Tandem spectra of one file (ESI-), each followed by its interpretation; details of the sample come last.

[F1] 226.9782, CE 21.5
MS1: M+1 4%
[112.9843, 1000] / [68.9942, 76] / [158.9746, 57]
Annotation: Likely inorganic or metal-containing ion. This scan alone may not settle the call. RT 19.2 min.

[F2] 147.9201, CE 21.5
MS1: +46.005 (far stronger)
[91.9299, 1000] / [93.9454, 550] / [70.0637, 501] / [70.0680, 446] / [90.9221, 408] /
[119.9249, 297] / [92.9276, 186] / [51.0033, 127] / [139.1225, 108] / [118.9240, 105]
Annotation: Likely inorganic or metal-containing ion. RT 19.2 min.

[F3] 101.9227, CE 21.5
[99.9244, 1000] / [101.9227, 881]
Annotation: Likely inorganic or metal-containing ion. This scan alone may not settle the call. The spectrum may be mixed. RT 19.2 min.

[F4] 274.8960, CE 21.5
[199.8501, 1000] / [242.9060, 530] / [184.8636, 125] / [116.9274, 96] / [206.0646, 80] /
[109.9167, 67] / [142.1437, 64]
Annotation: Likely inorganic or metal-containing ion. RT 19.2 min.

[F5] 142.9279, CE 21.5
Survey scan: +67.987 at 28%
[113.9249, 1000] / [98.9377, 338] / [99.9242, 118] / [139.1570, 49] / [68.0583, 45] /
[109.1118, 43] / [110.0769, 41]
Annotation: Likely inorganic or metal-containing ion. RT 19.2 min.

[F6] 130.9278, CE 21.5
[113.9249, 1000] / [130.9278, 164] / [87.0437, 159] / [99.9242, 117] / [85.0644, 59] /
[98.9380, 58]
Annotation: Likely inorganic or metal-containing ion. RT 19.2 min.

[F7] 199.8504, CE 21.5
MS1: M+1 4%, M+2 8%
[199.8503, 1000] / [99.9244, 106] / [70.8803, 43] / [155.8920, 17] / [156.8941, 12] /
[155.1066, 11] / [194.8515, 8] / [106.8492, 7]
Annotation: Likely inorganic or metal-containing ion. RT 19.2 min.

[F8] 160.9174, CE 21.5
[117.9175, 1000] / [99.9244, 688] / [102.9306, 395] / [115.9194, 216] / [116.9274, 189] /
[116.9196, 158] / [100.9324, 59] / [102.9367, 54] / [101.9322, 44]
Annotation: Likely inorganic or metal-containing ion. The spectrum may be mixed. RT 19.2 min.

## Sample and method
Source: Solanum lycopersicum
Acquired on: Thermo Q Exactive Plus Orbitrap
Study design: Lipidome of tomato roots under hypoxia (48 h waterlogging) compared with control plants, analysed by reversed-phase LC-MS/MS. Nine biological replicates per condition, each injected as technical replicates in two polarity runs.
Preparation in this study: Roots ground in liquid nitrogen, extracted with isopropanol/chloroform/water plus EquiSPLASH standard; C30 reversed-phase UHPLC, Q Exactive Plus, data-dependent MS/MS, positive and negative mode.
Sample metadata: treatment: control (no waterlogging); strain: Moneymaker; extract: isopropanol/chloroform/methanol lipid extraction; method: C30 reversed phase, negative mode; material: roots
Project: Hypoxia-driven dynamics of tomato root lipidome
